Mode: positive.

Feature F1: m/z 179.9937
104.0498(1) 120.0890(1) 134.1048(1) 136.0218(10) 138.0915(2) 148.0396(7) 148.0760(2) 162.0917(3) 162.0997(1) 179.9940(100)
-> The ion is C8H6NS2+. This ion alone may not settle the call. RT 853 s.

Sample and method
Acquired on: Q Exactive HF
Study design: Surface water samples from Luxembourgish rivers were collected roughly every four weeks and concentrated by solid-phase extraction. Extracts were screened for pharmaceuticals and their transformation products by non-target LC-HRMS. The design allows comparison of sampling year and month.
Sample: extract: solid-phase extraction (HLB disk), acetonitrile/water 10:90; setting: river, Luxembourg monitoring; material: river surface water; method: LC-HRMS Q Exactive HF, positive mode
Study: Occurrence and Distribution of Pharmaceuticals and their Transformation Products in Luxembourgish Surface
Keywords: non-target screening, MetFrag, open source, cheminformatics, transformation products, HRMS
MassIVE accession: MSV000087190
